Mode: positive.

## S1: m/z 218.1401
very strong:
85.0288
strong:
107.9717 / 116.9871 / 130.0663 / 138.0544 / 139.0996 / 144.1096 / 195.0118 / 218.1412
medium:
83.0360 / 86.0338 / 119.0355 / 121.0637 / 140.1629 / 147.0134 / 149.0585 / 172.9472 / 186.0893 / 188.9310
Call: Composition C10H20NO4+; not identified further. This scan alone may not settle the call. (p = 0.92). Elutes at 33 s.
Peak formulas, by exact mass: 218.1412 C10H20NO4+ (precursor) | 138.0544 C7H8NO2+ (loss of C3H12O2) | 130.0663 C9H8N+ (loss of CH12O4) | 121.0637 C8H9O+ (loss of C2H11NO3) | 119.0355 C4H7O4+ (loss of C6H13N) | 85.0288 C4H5O2+

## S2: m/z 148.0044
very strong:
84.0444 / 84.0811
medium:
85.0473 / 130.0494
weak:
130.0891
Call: Composition C2H7NNaO3S+; not identified further. This ion alone may not settle the call. Some main peaks are unassigned, so the spectrum may be mixed. Elutes at 17 s.

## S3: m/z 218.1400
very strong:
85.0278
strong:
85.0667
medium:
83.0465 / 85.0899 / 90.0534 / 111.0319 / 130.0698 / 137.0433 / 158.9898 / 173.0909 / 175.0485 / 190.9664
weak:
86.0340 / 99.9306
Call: Best ion formula, uncertain: C10H20NO4+. (p = 0.70). Elutes at 32 s.
Peak formulas, by exact mass: 85.0667 C5H9O+ | 85.0278 C4H5O2+

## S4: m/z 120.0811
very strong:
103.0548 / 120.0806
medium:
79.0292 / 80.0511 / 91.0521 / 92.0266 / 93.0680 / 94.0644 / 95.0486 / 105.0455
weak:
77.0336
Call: Composition C8H10N+; not identified further. This scan alone may not settle the call. (p = 0.98). Elutes at 34 s.
Peak formulas, by exact mass: 120.0806 C8H10N+ (precursor) | 103.0548 C8H7+ (loss of NH3) | 94.0644 C6H8N+ (loss of C2H2) | 80.0511 C5H6N+ (loss of C3H4)

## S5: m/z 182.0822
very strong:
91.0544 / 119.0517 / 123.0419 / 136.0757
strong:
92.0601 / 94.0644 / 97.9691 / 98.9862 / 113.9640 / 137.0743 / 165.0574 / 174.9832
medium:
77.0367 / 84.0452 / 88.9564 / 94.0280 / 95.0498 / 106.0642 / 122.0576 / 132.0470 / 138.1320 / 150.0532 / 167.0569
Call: Composition C9H12NO3+; not identified further. This scan alone may not settle the call. Elutes at 29 s.

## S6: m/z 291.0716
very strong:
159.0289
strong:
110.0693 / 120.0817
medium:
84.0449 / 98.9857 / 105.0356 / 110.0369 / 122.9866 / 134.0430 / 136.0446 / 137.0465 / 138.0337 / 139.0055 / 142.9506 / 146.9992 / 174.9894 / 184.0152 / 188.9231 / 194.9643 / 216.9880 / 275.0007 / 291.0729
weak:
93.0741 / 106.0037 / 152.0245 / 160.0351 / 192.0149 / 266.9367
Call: [M+Na]+ of C10H12N4O5; best candidate, uncertain: Inosine, O=c1nc[nH]c2c1ncn2C1OC(CO)C(O)C1O. This scan alone may not settle the call. (p = 0.66). Elutes at 29 s.
Possible structures for C10H12N4O5 [M+Na]+ (probability): Inosine, O=c1nc[nH]c2c1ncn2C1OC(CO)C(O)C1O, p=0.66 | Allopurinol riboside, OCC1OC(n2ncc3c(O)ncnc32)C(O)C1O, p=0.03 | other, p=0.31
Peak formulas, by exact mass: 291.0729 C10H12N4NaO5+ (precursor) | 120.0817 C8H10N+ | 84.0449 C4H6NO+

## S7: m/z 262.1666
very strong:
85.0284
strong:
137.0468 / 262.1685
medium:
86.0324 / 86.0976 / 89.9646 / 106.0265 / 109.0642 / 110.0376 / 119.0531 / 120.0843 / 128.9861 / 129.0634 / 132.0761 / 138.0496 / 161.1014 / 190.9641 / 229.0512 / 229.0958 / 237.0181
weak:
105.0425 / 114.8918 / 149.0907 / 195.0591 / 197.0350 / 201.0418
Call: C12H24NO5+; most likely C12H23NO5 as [M+H]+. No structure assigned. This scan alone may not settle the call. (p = 0.76). Elutes at 40 s.
Peak formulas, by exact mass: 262.1685 C12H24NO5+ (precursor) | 109.0642 C7H9O+ | 86.0976 C5H12N+ | 85.0284 C4H5O2+

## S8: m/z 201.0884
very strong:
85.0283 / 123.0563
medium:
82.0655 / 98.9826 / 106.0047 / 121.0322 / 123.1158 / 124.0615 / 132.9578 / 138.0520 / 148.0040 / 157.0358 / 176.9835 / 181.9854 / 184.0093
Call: C8H13N2O4+; most likely C8H12N2O4 as [M+H]+. No structure assigned. This scan alone may not settle the call. (p = 0.71). Elutes at 37 s.
Peak formulas, by exact mass: 123.0563 C6H7N2O+ (loss of C2H6O3) | 85.0283 C4H5O2+ | 82.0655 C5H8N+

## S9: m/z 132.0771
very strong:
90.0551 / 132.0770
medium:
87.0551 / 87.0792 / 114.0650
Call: [M+H]+ of C4H9N3O2, probably Creatine, CN(CC(=O)O)C(=N)N. Class: Carboxylic acids and derivatives. This scan alone may not settle the call. (p = 0.76). Elutes at 18 s.
Possible structures for C4H9N3O2 [M+H]+ (probability): Creatine, CN(CC(=O)O)C(=N)N, p=0.76 | other, p=0.24
Peak formulas, by exact mass: 132.0770 C4H10N3O2+ (precursor) | 114.0650 C4H8N3O+ (loss of H2O) | 90.0551 C3H8NO2+ (loss of CH2N2) | 87.0551 C3H7N2O+ (loss of CH3NO)

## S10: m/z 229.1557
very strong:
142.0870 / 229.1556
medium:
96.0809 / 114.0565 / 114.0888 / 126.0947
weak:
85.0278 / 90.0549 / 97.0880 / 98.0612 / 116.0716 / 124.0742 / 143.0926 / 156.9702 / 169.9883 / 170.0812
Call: [M]+ of C11H21N2O3; best candidate, uncertain: Tmap, CC(C(=O)N1CCCC1C(=O)[O-])[N+](C)(C)C. (p = 0.69). Elutes at 23 s.
Possible structures (probability): Tmap, CC(C(=O)N1CCCC1C(=O)[O-])[N+](C)(C)C as [M]+, p=0.69 | C[N+](C)(C)CCC(=O)N1CCCC1C(=O)O as [M]+ (in silico), p=0.03 | other, p=0.28
Peak formulas, by exact mass: 229.1556 C11H21N2O3+ (precursor) | 170.0812 C8H12NO3+ (loss of C3H9N) | 142.0870 C7H12NO2+ (loss of C4H9NO) | 116.0716 C5H10NO2+ | 114.0565 C5H8NO2+ | 96.0809 C6H10N+

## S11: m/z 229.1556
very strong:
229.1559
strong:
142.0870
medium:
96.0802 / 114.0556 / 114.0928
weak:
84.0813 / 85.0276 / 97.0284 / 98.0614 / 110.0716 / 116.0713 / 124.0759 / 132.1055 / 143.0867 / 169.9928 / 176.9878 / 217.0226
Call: [M]+ of C11H21N2O3; best candidate, uncertain: Tmap, CC(C(=O)N1CCCC1C(=O)[O-])[N+](C)(C)C. (p = 0.68). Elutes at 22 s.
Possible structures (probability): Tmap, CC(C(=O)N1CCCC1C(=O)[O-])[N+](C)(C)C as [M]+, p=0.68 | C[N+](C)(C)CCC(=O)N1CCCC1C(=O)O as [M]+ (in silico), p=0.03 | other, p=0.29
Peak formulas, by exact mass: 229.1559 C11H21N2O3+ (precursor) | 142.0870 C7H12NO2+ (loss of C4H9NO) | 124.0759 C7H10NO+ | 116.0713 C5H10NO2+ | 114.0928 C6H12NO+ | 114.0556 C5H8NO2+ | 96.0802 C6H10N+

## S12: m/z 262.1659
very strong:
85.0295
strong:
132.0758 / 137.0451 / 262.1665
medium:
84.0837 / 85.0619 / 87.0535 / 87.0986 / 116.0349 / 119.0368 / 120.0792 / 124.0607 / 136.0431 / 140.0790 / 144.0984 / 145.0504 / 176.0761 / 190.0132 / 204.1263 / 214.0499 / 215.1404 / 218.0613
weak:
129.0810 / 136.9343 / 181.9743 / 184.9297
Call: Best ion formula, uncertain: C12H24NO5+. (p = 0.56). Elutes at 38 s.
Peak formulas, by exact mass: 262.1665 C12H24NO5+ (precursor) | 145.0504 C6H9O4+ | 137.0451 C4H9O5+ | 124.0607 C3H10NO4+ | 116.0349 C4H6NO3+ | 85.0295 C4H5O2+

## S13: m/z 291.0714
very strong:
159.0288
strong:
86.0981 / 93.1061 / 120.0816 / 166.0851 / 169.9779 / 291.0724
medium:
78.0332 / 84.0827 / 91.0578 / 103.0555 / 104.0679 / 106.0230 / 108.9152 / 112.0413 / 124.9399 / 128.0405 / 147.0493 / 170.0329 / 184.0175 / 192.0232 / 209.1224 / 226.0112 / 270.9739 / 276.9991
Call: [M+Na]+ of C10H12N4O5; best candidate, uncertain: Inosine, O=c1nc[nH]c2c1ncn2C1OC(CO)C(O)C1O. This scan alone may not settle the call. (p = 0.69). Elutes at 27 s.
Possible structures for C10H12N4O5 [M+Na]+ (probability): Inosine, O=c1nc[nH]c2c1ncn2C1OC(CO)C(O)C1O, p=0.69 | Allopurinol riboside, OCC1OC(n2ncc3c(O)ncnc32)C(O)C1O, p=0.04 | other, p=0.27
Peak formulas, by exact mass: 291.0724 C10H12N4NaO5+ (precursor) | 170.0329 C7H5N3NaO+ | 120.0816 C8H10N+ | 112.0413 C5H6NO2+ | 103.0555 C8H7+

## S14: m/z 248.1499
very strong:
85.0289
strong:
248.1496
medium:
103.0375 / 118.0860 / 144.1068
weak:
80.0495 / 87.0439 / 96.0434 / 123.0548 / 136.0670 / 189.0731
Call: A weak lead: CAR 4:0;O, C11H21NO5, [M+H]+. (p = 0.57). Elutes at 23 s.
Peak formulas, by exact mass: 248.1496 C11H22NO5+ (precursor) | 118.0860 C5H12NO2+ | 85.0289 C4H5O2+

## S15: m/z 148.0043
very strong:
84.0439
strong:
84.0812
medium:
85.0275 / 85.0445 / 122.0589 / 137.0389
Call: [M+Na]+ of C2H7NO3S, probably Taurine, NCCS(=O)(=O)O. This ion alone may not settle the call. (p = 0.79). Elutes at 20 s.
Peak formulas, by exact mass: 85.0275 C2H6NaO2+ (loss of HNOS) | 84.0439 C2H7NNaO+ (loss of O2S)

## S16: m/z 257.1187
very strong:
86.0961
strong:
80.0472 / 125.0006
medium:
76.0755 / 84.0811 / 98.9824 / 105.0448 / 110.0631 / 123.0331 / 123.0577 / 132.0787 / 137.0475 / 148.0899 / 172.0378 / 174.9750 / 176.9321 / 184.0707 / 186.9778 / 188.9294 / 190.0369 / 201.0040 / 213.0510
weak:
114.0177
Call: Fragments with one fitting formula: 86.0961 C5H12N+, 84.0811 C5H10N+, 76.0755 C3H10NO+. Elutes at 37 s.

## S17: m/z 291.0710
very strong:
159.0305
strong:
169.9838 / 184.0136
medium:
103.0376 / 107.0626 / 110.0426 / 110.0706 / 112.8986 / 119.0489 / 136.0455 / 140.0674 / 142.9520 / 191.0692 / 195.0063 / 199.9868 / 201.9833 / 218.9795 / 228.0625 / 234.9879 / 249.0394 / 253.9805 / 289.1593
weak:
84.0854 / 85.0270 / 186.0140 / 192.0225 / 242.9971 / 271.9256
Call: [M+Na]+ of C10H12N4O5; best candidate, uncertain: Inosine, O=c1nc[nH]c2c1ncn2C1OC(CO)C(O)C1O. This scan alone may not settle the call. (p = 0.69). Elutes at 23 s.
Possible structures for C10H12N4O5 [M+Na]+ (probability): Inosine, O=c1nc[nH]c2c1ncn2C1OC(CO)C(O)C1O, p=0.69 | Allopurinol riboside, OCC1OC(n2ncc3c(O)ncnc32)C(O)C1O, p=0.04 | other, p=0.27
Peak formulas, by exact mass: 228.0625 C8H10N3O5+ (loss of C2H2NNa) | 169.9838 C4N3O5+ | 119.0489 C8H7O+

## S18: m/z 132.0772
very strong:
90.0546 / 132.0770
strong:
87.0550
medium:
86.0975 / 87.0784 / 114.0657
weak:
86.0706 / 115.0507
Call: [M+H]+ of C4H9N3O2, probably Creatine, CN(CC(=O)O)C(=N)N. Class: Carboxylic acids and derivatives. (p = 0.86). Elutes at 20 s.
Possible structures for C4H9N3O2 [M+H]+ (probability): Creatine, CN(CC(=O)O)C(=N)N, p=0.86 | other, p=0.14
Peak formulas, by exact mass: 132.0770 C4H10N3O2+ (precursor) | 114.0657 C4H8N3O+ (loss of H2O) | 90.0546 C3H8NO2+ (loss of CH2N2) | 87.0550 C3H7N2O+ (loss of CH3NO)

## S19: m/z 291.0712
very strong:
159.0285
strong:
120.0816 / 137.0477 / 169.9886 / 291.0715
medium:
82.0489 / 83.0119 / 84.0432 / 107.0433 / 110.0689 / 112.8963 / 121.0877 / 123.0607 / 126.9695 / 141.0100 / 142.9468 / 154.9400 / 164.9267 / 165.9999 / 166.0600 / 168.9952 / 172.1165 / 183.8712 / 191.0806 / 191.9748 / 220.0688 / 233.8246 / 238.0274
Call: [M+Na]+ of C10H12N4O5; best candidate, uncertain: Inosine, O=c1nc[nH]c2c1ncn2C1OC(CO)C(O)C1O. Class: Purine nucleosides. This scan alone may not settle the call. (p = 0.69). Elutes at 27 s.
Possible structures for C10H12N4O5 [M+Na]+ (probability): Inosine, O=c1nc[nH]c2c1ncn2C1OC(CO)C(O)C1O, p=0.69 | Allopurinol riboside, OCC1OC(n2ncc3c(O)ncnc32)C(O)C1O, p=0.04 | other, p=0.27
Peak formulas, by exact mass: 291.0715 C10H12N4NaO5+ (precursor) | 220.0688 C8H11N3NaO3+ (loss of C2HNO2) | 191.0806 C8H12N2NaO2+ (loss of C2N2O3) | 159.0285 C5H4N4NaO+ | 120.0816 C8H10N+

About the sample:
Species: Mus musculus
MS platform: maXis
Material: heart tissue
Health: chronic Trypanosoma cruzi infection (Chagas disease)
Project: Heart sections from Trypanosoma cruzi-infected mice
Tags: Trypanosoma cruzi, Chagas disease, heart sections, cell culture, parasite, acute
Accession: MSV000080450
